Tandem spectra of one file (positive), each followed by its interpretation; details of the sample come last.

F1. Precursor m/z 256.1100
55.0551/539 <C4H7+>
57.0706/1000 <C4H9+>
60.0452/396 <C2H6NO+>
67.0551/309 <C5H7+>
69.0706/420 <C5H9+>
70.0738/181
71.0863/459 <C5H11+>
81.0705/525 <C6H9+>
84.0898/246
88.0763/247 <C4H10NO+>
94.0740/173
95.0863/399 <C7H11+>
96.0893/227
193.1254/212
214.8540/210
218.7897/197
238.2244/174
Result: C13H19ClNO2+; most likely C13H18ClNO2 as [M+H]+. No structure assigned. A better scan would help confirm this. Estimated probability 0.75. Retention time: 8.1 min.

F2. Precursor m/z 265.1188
55.0550/494 <C4H7+>
67.0550/549 <C5H7+>
69.0706/588 <C5H9+>
79.0548/416 <C6H7+ (piece *c1ccccc1)>
81.0704/963 <C6H9+>
85.0654/481 <C5H9O+>
93.0704/1000 <C7H9+ (piece *Cc1ccccc1)>
95.0494/451 <C6H7O+>
95.0861/853 <C7H11+>
99.0446/807 <C5H7O2+>
107.0859/616 <C8H11+>
109.0654/493 <C7H9O+>
109.1017/440 <C8H13+>
119.0860/465 <C9H11+>
121.1018/494
135.0805/475 <C9H11O+>
205.1227/508
247.1331/823
Result: [M+H]+ of C13H16N2O4, probably Phenylacetylglutamine, NC(=O)CCC(NC(=O)Cc1ccccc1)C(=O)O. Likely class: Carboxylic acids and derivatives. A better scan would help confirm this. Estimated probability 0.73. Retention time: 7.9 min.
Possible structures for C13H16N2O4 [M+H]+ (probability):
  Phenylacetylglutamine, NC(=O)CCC(NC(=O)Cc1ccccc1)C(=O)O: 0.73
  other: 0.27

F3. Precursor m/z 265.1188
55.0551/529 <C4H7+>
67.0549/767 <C5H7+>
69.0707/500 <C5H9+>
79.0548/459 <C6H7+ (piece *c1ccccc1)>
81.0705/865 <C6H9+>
85.0655/460 <C5H9O+>
93.0704/1000 <C7H9+ (piece *Cc1ccccc1)>
95.0498/565 <C6H7O+>
95.0860/829 <C7H11+>
97.0653/489 <C6H9O+>
99.0445/661 <C5H7O2+>
105.0704/461 <C8H9+>
107.0861/433 <C8H11+>
109.1019/454 <C8H13+>
121.1010/461
123.0807/434 <C8H11O+>
135.0807/424 <C9H11O+>
247.1330/875
Result: [M+H]+ of C13H16N2O4, probably Phenylacetylglutamine, NC(=O)CCC(NC(=O)Cc1ccccc1)C(=O)O. A better scan would help confirm this. Estimated probability 0.75. Retention time: 8.0 min.
Possible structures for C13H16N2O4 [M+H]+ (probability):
  Phenylacetylglutamine, NC(=O)CCC(NC(=O)Cc1ccccc1)C(=O)O: 0.75
  2-amino-5-oxo-5-[(2-phenylacetyl)amino]pentanoic acid, NC(CCC(=O)NC(=O)Cc1ccccc1)C(=O)O: 0.03
  other: 0.22

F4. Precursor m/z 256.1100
55.0551/507 <C4H7+>
57.0709/1000 <C4H9+>
60.0453/475 <C2H6NO+>
67.0549/469 <C5H7+>
69.0706/488 <C5H9+>
70.0739/412
71.0862/485 <C5H11+>
81.0706/698 <C6H9+>
83.0865/411 <C6H11+>
88.0764/276 <C4H10NO+>
93.0706/300 <C7H9+>
95.0861/606 <C7H11+>
96.0899/307
97.1016/298 <C7H13+>
109.1017/292 <C8H13+>
135.1179/261 <C10H15+>
136.1200/408
238.2260/294
Result: C13H19ClNO2+; most likely C13H18ClNO2 as [M+H]+. No structure assigned. A better scan would help confirm this. Estimated probability 0.75. Retention time: 8.1 min.

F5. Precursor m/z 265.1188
55.0551/521 <C4H7+>
67.0549/536 <C5H7+>
69.0706/547 <C5H9+>
71.0499/392 <C4H7O+>
79.0548/458 <C6H7+ (piece *c1ccccc1)>
81.0706/700 <C6H9+>
93.0704/1000 <C7H9+ (piece *Cc1ccccc1)>
95.0496/422 <C6H7O+>
95.0861/811 <C7H11+>
99.0446/683 <C5H7O2+>
105.0704/429 <C8H9+>
107.0858/465 <C8H11+>
109.0653/637 <C7H9O+>
121.1016/543
131.0860/356 <C10H11+>
149.0964/355 <C10H13O+>
205.1222/465
247.1333/775
Result: [M+H]+ of C13H16N2O4, probably Phenylacetylglutamine, NC(=O)CCC(NC(=O)Cc1ccccc1)C(=O)O. A better scan would help confirm this. Estimated probability 0.75. Retention time: 8.0 min.
Possible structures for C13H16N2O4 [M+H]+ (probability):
  Phenylacetylglutamine, NC(=O)CCC(NC(=O)Cc1ccccc1)C(=O)O: 0.75
  other: 0.25

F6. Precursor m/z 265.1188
55.0551/602 <C4H7+>
67.0550/622 <C5H7+>
69.0706/647 <C5H9+>
81.0705/939 <C6H9+>
85.0654/484 <C5H9O+>
91.0548/439 <C7H7+ benzyl/tropylium>
93.0704/1000 <C7H9+ (piece *Cc1ccccc1)>
95.0496/599 <C6H7O+>
95.0861/856 <C7H11+>
99.0445/918 <C5H7O2+>
105.0705/570 <C8H9+>
107.0862/500 <C8H11+>
109.0652/546 <C7H9O+>
109.1018/501 <C8H13+>
111.0808/441 <C7H11O+>
121.1014/548
145.1014/454 <C11H13+>
247.1326/815
Result: [M+H]+ of C13H16N2O4, probably Phenylacetylglutamine, NC(=O)CCC(NC(=O)Cc1ccccc1)C(=O)O. A better scan would help confirm this. Estimated probability 0.75. Retention time: 7.9 min.
Possible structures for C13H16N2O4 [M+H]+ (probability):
  Phenylacetylglutamine, NC(=O)CCC(NC(=O)Cc1ccccc1)C(=O)O: 0.75
  other: 0.25

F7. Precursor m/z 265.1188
67.0549/498 <C5H7+>
81.0704/824 <C6H9+>
93.0704/870 <C7H9+ (piece *Cc1ccccc1)>
95.0496/476 <C6H7O+>
95.0860/543 <C7H11+>
99.0446/1000 <C5H7O2+>
105.0703/410 <C8H9+>
107.0857/552 <C8H11+>
109.0652/520 <C7H9O+>
119.0857/539 <C9H11+>
121.1013/575
123.0809/402 <C8H11O+>
135.0803/443 <C9H11O+>
159.1170/394 <C12H15+>
161.0965/396 <C11H13O+>
205.1228/404
247.1327/802
247.1701/408
Result: [M+H]+ of C13H16N2O4, probably Phenylacetylglutamine, NC(=O)CCC(NC(=O)Cc1ccccc1)C(=O)O. A better scan would help confirm this. Estimated probability 0.73. Retention time: 8.1 min.
Possible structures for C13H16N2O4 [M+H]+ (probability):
  Phenylacetylglutamine, NC(=O)CCC(NC(=O)Cc1ccccc1)C(=O)O: 0.73
  other: 0.27

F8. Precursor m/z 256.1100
55.0551/748 <C4H7+>
57.0707/985 <C4H9+>
60.0454/456 <C2H6NO+>
67.0549/424 <C5H7+>
69.0707/1000 <C5H9+>
71.0863/776 <C5H11+>
81.0705/705 <C6H9+>
83.0864/530 <C6H11+>
88.0764/727 <C4H10NO+>
93.0709/418 <C7H9+>
94.0739/325
95.0862/469 <C7H11+>
111.0806/423 <C7H11O+>
150.1355/378
220.2130/580
238.2236/320
Result: C13H19ClNO2+; most likely C13H18ClNO2 as [M+H]+. No structure assigned. A better scan would help confirm this. Estimated probability 0.76. Retention time: 7.9 min.

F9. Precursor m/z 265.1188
55.0552/454 <C4H7+>
67.0549/787 <C5H7+>
69.0707/547 <C5H9+>
81.0705/895 <C6H9+>
85.0655/581 <C5H9O+>
93.0704/800 <C7H9+ (piece *Cc1ccccc1)>
95.0497/475 <C6H7O+>
95.0861/854 <C7H11+>
99.0445/1000 <C5H7O2+>
105.0704/531 <C8H9+>
107.0860/563 <C8H11+>
109.0654/596 <C7H9O+>
119.0859/656 <C9H11+>
121.1018/591
135.0809/522 <C9H11O+>
187.1124/434
205.1224/695
247.1330/816
Result: [M+H]+ of C13H16N2O4, probably Phenylacetylglutamine, NC(=O)CCC(NC(=O)Cc1ccccc1)C(=O)O. A better scan would help confirm this. Estimated probability 0.73. Retention time: 7.9 min.
Possible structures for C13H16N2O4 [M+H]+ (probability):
  Phenylacetylglutamine, NC(=O)CCC(NC(=O)Cc1ccccc1)C(=O)O: 0.73
  other: 0.27

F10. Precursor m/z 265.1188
55.0550/478 <C4H7+>
67.0549/610 <C5H7+>
79.0550/491 <C6H7+ (piece *c1ccccc1)>
81.0704/910 <C6H9+>
93.0703/1000 <C7H9+ (piece *Cc1ccccc1)>
95.0498/559 <C6H7O+>
95.0860/899 <C7H11+>
99.0445/872 <C5H7O2+>
105.0703/707 <C8H9+>
107.0861/657 <C8H11+>
109.0652/592 <C7H9O+>
119.0859/469 <C9H11+>
121.1016/480
123.0807/569 <C8H11O+>
135.0807/448 <C9H11O+>
161.0962/506 <C11H13O+>
205.1222/461
247.1329/788
Result: [M+H]+ of C13H16N2O4, probably Phenylacetylglutamine, NC(=O)CCC(NC(=O)Cc1ccccc1)C(=O)O. A better scan would help confirm this. Estimated probability 0.75. Retention time: 8.1 min.
Possible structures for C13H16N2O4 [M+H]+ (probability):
  Phenylacetylglutamine, NC(=O)CCC(NC(=O)Cc1ccccc1)C(=O)O: 0.75
  other: 0.25

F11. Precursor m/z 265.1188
55.0551/587 <C4H7+>
67.0549/658 <C5H7+>
69.0707/496 <C5H9+>
79.0548/486 <C6H7+ (piece *c1ccccc1)>
81.0705/869 <C6H9+>
85.0655/471 <C5H9O+>
93.0703/1000 <C7H9+ (piece *Cc1ccccc1)>
95.0498/521 <C6H7O+>
95.0861/930 <C7H11+>
99.0446/910 <C5H7O2+>
105.0702/433 <C8H9+>
107.0859/497 <C8H11+>
109.0649/463 <C7H9O+>
119.0857/522 <C9H11+>
121.1014/637
135.0804/473 <C9H11O+>
205.1222/517
247.1328/689
Result: [M+H]+ of C13H16N2O4, probably Phenylacetylglutamine, NC(=O)CCC(NC(=O)Cc1ccccc1)C(=O)O. A better scan would help confirm this. Estimated probability 0.73. Retention time: 8.0 min.
Possible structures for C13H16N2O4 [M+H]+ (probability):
  Phenylacetylglutamine, NC(=O)CCC(NC(=O)Cc1ccccc1)C(=O)O: 0.73
  other: 0.27

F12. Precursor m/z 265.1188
67.0549/664 <C5H7+>
69.0704/721 <C5H9+>
81.0705/893 <C6H9+>
85.0654/520 <C5H9O+>
91.0547/489 <C7H7+ benzyl/tropylium>
93.0705/1000 <C7H9+ (piece *Cc1ccccc1)>
95.0498/586 <C6H7O+>
95.0860/903 <C7H11+>
99.0444/929 <C5H7O2+>
105.0704/628 <C8H9+>
107.0860/781 <C8H11+>
109.0651/616 <C7H9O+>
119.0857/501 <C9H11+>
121.1016/668
135.0808/707 <C9H11O+>
159.1172/586 <C12H15+>
205.1232/555
247.1323/944
Result: [M+H]+ of C13H16N2O4, probably Phenylacetylglutamine, NC(=O)CCC(NC(=O)Cc1ccccc1)C(=O)O. Likely class: Carboxylic acids and derivatives. A better scan would help confirm this. Estimated probability 0.75. Retention time: 8.1 min.
Possible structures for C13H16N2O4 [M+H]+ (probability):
  Phenylacetylglutamine, NC(=O)CCC(NC(=O)Cc1ccccc1)C(=O)O: 0.75
  2-amino-5-oxo-5-[(2-phenylacetyl)amino]pentanoic acid, NC(CCC(=O)NC(=O)Cc1ccccc1)C(=O)O: 0.03
  other: 0.22

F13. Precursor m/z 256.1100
55.0551/497 <C4H7+>
57.0707/1000 <C4H9+>
67.0551/222 <C5H7+>
69.0707/504 <C5H9+>
71.0862/564 <C5H11+>
74.0607/283 <C3H8NO+>
81.0704/285 <C6H9+>
83.0860/217 <C6H11+>
85.8834/283
88.0763/459 <C4H10NO+>
95.0861/395 <C7H11+>
102.0927/192
107.0865/188 <C8H11+>
110.1514/213
121.1015/223
126.0297/204
220.2163/296
238.2267/309
Result: C13H19ClNO2+; most likely C13H18ClNO2 as [M+H]+. No structure assigned. A better scan would help confirm this. Estimated probability 0.75. Retention time: 7.9 min.

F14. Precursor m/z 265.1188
55.0550/541 <C4H7+>
67.0548/479 <C5H7+>
69.0707/476 <C5H9+>
81.0705/953 <C6H9+>
85.0654/427 <C5H9O+>
91.0550/418 <C7H7+ benzyl/tropylium>
93.0704/849 <C7H9+ (piece *Cc1ccccc1)>
95.0497/500 <C6H7O+>
95.0860/657 <C7H11+>
99.0445/1000 <C5H7O2+>
105.0705/489 <C8H9+>
107.0858/531 <C8H11+>
109.0651/473 <C7H9O+>
119.0858/589 <C9H11+>
121.1012/637
123.0808/424 <C8H11O+>
205.1224/473
247.1326/751
Result: [M+H]+ of C13H16N2O4, probably Phenylacetylglutamine, NC(=O)CCC(NC(=O)Cc1ccccc1)C(=O)O. Likely class: Carboxylic acids and derivatives. A better scan would help confirm this. Estimated probability 0.75. Retention time: 8.0 min.
Possible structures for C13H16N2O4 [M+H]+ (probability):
  Phenylacetylglutamine, NC(=O)CCC(NC(=O)Cc1ccccc1)C(=O)O: 0.75
  2-amino-5-oxo-5-[(2-phenylacetyl)amino]pentanoic acid, NC(CCC(=O)NC(=O)Cc1ccccc1)C(=O)O: 0.03
  other: 0.22

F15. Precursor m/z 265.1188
55.0551/594 <C4H7+>
67.0550/751 <C5H7+>
69.0706/512 <C5H9+>
79.0551/428 <C6H7+ (piece *c1ccccc1)>
81.0704/957 <C6H9+>
85.0655/430 <C5H9O+>
93.0703/1000 <C7H9+ (piece *Cc1ccccc1)>
95.0499/494 <C6H7O+>
95.0861/807 <C7H11+>
97.0652/487 <C6H9O+>
99.0445/861 <C5H7O2+>
105.0703/490 <C8H9+>
107.0860/548 <C8H11+>
109.0652/619 <C7H9O+>
121.1016/566
187.1119/466
205.1222/611
247.1330/824
Result: [M+H]+ of C13H16N2O4, probably Phenylacetylglutamine, NC(=O)CCC(NC(=O)Cc1ccccc1)C(=O)O. A better scan would help confirm this. Estimated probability 0.74. Retention time: 8.0 min.
Possible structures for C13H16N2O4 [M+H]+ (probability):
  Phenylacetylglutamine, NC(=O)CCC(NC(=O)Cc1ccccc1)C(=O)O: 0.74
  other: 0.26

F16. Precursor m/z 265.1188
55.0549/492 <C4H7+>
67.0549/611 <C5H7+>
69.0705/630 <C5H9+>
81.0705/1000 <C6H9+>
93.0703/924 <C7H9+ (piece *Cc1ccccc1)>
95.0497/602 <C6H7O+>
95.0861/729 <C7H11+>
97.0655/432 <C6H9O+>
99.0445/836 <C5H7O2+>
105.0703/524 <C8H9+>
107.0861/580 <C8H11+>
109.0652/526 <C7H9O+>
109.1017/475 <C8H13+>
119.0860/601 <C9H11+>
121.1015/497
123.0806/455 <C8H11O+>
205.1224/568
247.1330/702
Result: [M+H]+ of C13H16N2O4, probably Phenylacetylglutamine, NC(=O)CCC(NC(=O)Cc1ccccc1)C(=O)O. A better scan would help confirm this. Estimated probability 0.73. Retention time: 7.9 min.
Possible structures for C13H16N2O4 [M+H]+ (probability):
  Phenylacetylglutamine, NC(=O)CCC(NC(=O)Cc1ccccc1)C(=O)O: 0.73
  other: 0.27

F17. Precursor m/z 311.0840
55.0550/670 <C4H7+>
57.0706/809 <C4H9+>
67.0549/625 <C5H7+>
69.0706/864 <C5H9+>
71.0862/487 <C5H11+>
79.0550/339 <C6H7+>
81.0705/1000 <C6H9+>
83.0860/634 <C6H11+>
93.0705/764 <C7H9+>
95.0861/719 <C7H11+>
97.0652/352 <C6H9O+>
97.1017/462
107.0859/595 <C8H11+>
109.1017/462 <C8H13+>
121.1015/523
125.0964/414 <C8H13O+>
135.1170/513 <C10H15+>
293.2104/534
Result: Tentative composition C12H15N4O4S+. A better scan would help confirm this. Estimated probability 0.56. Retention time: 8.1 min.

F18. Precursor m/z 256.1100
55.0549/703 <C4H7+>
57.0707/1000 <C4H9+>
67.0548/412 <C5H7+>
69.0707/566 <C5H9+>
71.0862/644 <C5H11+>
81.0704/387 <C6H9+>
83.0497/381 <C5H7O+>
83.0859/427 <C6H11+>
88.0762/829 <C4H10NO+>
93.0702/557 <C7H9+>
94.0735/371
95.0861/646 <C7H11+>
97.0653/415 <C6H9O+>
134.1796/332
Result: C13H19ClNO2+; most likely C13H18ClNO2 as [M+H]+. No structure assigned. A better scan would help confirm this. Estimated probability 0.74. Retention time: 7.9 min.

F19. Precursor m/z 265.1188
67.0550/682 <C5H7+>
69.0706/721 <C5H9+>
79.0549/430 <C6H7+ (piece *c1ccccc1)>
81.0705/848 <C6H9+>
85.0653/493 <C5H9O+>
93.0704/987 <C7H9+ (piece *Cc1ccccc1)>
95.0495/449 <C6H7O+>
95.0862/846 <C7H11+>
99.0446/1000 <C5H7O2+>
107.0862/486 <C8H11+>
109.0651/481 <C7H9O+>
109.1015/410 <C8H13+>
119.0858/461 <C9H11+>
121.1015/662
135.0806/448 <C9H11O+>
137.0965/446 <C9H13O+>
205.1225/509
247.1329/804
Result: [M+H]+ of C13H16N2O4, probably Phenylacetylglutamine, NC(=O)CCC(NC(=O)Cc1ccccc1)C(=O)O. Likely class: Carboxylic acids and derivatives. A better scan would help confirm this. Estimated probability 0.75. Retention time: 8.0 min.
Possible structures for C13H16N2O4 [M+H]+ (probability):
  Phenylacetylglutamine, NC(=O)CCC(NC(=O)Cc1ccccc1)C(=O)O: 0.75
  other: 0.25

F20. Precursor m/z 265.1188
55.0551/660 <C4H7+>
67.0549/621 <C5H7+>
69.0707/586 <C5H9+>
81.0705/957 <C6H9+>
85.0654/476 <C5H9O+>
93.0705/1000 <C7H9+ (piece *Cc1ccccc1)>
95.0497/576 <C6H7O+>
95.0860/938 <C7H11+>
99.0445/812 <C5H7O2+>
105.0703/476 <C8H9+>
107.0860/479 <C8H11+>
109.0651/596 <C7H9O+>
119.0856/586 <C9H11+>
121.1015/737
187.1119/592
205.1223/716
207.1020/456 <C12H15O3+ (CH2N2O lost)>
247.1328/834
Result: [M+H]+ of C13H16N2O4, probably Phenylacetylglutamine, NC(=O)CCC(NC(=O)Cc1ccccc1)C(=O)O. A better scan would help confirm this. Estimated probability 0.75. Retention time: 8.1 min.
Possible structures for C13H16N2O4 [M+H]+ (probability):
  Phenylacetylglutamine, NC(=O)CCC(NC(=O)Cc1ccccc1)C(=O)O: 0.75
  2-amino-5-oxo-5-[(2-phenylacetyl)amino]pentanoic acid, NC(CCC(=O)NC(=O)Cc1ccccc1)C(=O)O: 0.03
  other: 0.22

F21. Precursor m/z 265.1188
55.0551/466 <C4H7+>
67.0549/676 <C5H7+>
69.0707/541 <C5H9+>
81.0705/1000 <C6H9+>
93.0703/846 <C7H9+ (piece *Cc1ccccc1)>
95.0498/419 <C6H7O+>
95.0861/702 <C7H11+>
99.0446/885 <C5H7O2+>
105.0702/506 <C8H9+>
107.0860/644 <C8H11+>
109.0653/459 <C7H9O+>
119.0858/508 <C9H11+>
121.1013/477
123.0808/425 <C8H11O+>
161.0961/477 <C11H13O+>
205.1217/567
247.1333/840
247.1693/399
Result: [M+H]+ of C13H16N2O4, probably Phenylacetylglutamine, NC(=O)CCC(NC(=O)Cc1ccccc1)C(=O)O. A better scan would help confirm this. Estimated probability 0.73. Retention time: 8.1 min.
Possible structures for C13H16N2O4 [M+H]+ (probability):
  Phenylacetylglutamine, NC(=O)CCC(NC(=O)Cc1ccccc1)C(=O)O: 0.73
  other: 0.27

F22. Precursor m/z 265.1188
55.0551/526 <C4H7+>
67.0550/658 <C5H7+>
81.0706/852 <C6H9+>
85.0653/556 <C5H9O+>
91.0548/565 <C7H7+ benzyl/tropylium>
93.0705/1000 <C7H9+ (piece *Cc1ccccc1)>
95.0499/516 <C6H7O+>
95.0861/857 <C7H11+>
99.0446/927 <C5H7O2+>
105.0705/512 <C8H9+>
107.0859/567 <C8H11+>
109.0649/570 <C7H9O+>
119.0860/510 <C9H11+>
121.1017/525
123.0808/505 <C8H11O+>
135.0806/520 <C9H11O+>
205.1225/543
247.1329/728
Result: [M+H]+ of C13H16N2O4, probably Phenylacetylglutamine, NC(=O)CCC(NC(=O)Cc1ccccc1)C(=O)O. A better scan would help confirm this. Estimated probability 0.73. Retention time: 8.0 min.
Possible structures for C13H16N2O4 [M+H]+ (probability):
  Phenylacetylglutamine, NC(=O)CCC(NC(=O)Cc1ccccc1)C(=O)O: 0.73
  other: 0.27

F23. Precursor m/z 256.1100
55.0551/566 <C4H7+>
57.0706/836 <C4H9+>
69.0706/1000 <C5H9+>
71.0861/361 <C5H11+>
81.0705/490 <C6H9+>
83.0859/539 <C6H11+>
85.8914/343
88.0761/629 <C4H10NO+>
95.0862/623 <C7H11+>
102.0916/357 <C5H12NO+>
111.0812/299 <C7H11O+>
121.1007/366
140.1439/290 <C9H18N+>
190.0021/423
201.1961/338
220.2132/565
238.1894/344
239.0938/344
Result: C13H19ClNO2+; most likely C13H18ClNO2 as [M+H]+. No structure assigned. A better scan would help confirm this. Estimated probability 0.76. Retention time: 7.9 min.

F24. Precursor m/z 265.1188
55.0551/643 <C4H7+>
67.0550/619 <C5H7+>
69.0707/495 <C5H9+>
79.0548/469 <C6H7+ (piece *c1ccccc1)>
81.0705/1000 <C6H9+>
85.0654/545 <C5H9O+>
93.0705/949 <C7H9+ (piece *Cc1ccccc1)>
95.0497/562 <C6H7O+>
95.0862/779 <C7H11+>
99.0445/819 <C5H7O2+>
107.0859/506 <C8H11+>
109.0654/657 <C7H9O+>
109.1016/476 <C8H13+>
119.0859/677 <C9H11+>
121.1016/550
135.0807/585 <C9H11O+>
205.1217/492
247.1335/765
Result: [M+H]+ of C13H16N2O4, probably Phenylacetylglutamine, NC(=O)CCC(NC(=O)Cc1ccccc1)C(=O)O. A better scan would help confirm this. Estimated probability 0.73. Retention time: 8.0 min.
Possible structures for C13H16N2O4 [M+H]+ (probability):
  Phenylacetylglutamine, NC(=O)CCC(NC(=O)Cc1ccccc1)C(=O)O: 0.73
  other: 0.27

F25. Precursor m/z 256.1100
55.0550/411 <C4H7+>
57.0707/1000 <C4H9+>
60.0452/592 <C2H6NO+>
67.0551/555 <C5H7+>
69.0705/774 <C5H9+>
70.0741/319
71.0862/444 <C5H11+>
79.0548/303 <C6H7+>
81.0706/457 <C6H9+>
83.0862/738 <C6H11+>
85.1017/344 <C6H13+>
88.0760/379 <C4H10NO+>
95.0860/459 <C7H11+>
105.0701/265 <C8H9+>
109.1013/357 <C8H13+>
204.8382/254
220.2148/596
238.2285/430
Result: Tentative composition C13H19ClNO2+. A better scan would help confirm this. Estimated probability 0.77. Retention time: 8.1 min.

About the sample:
Source given for the study: chemicals
Acquired on: Q Exactive Plus
Dose: 10 uM
Setting: Floor surface
Time: 10080 min
Material: carnitine
Project: Swabbing Project Massive Documents data
Accession: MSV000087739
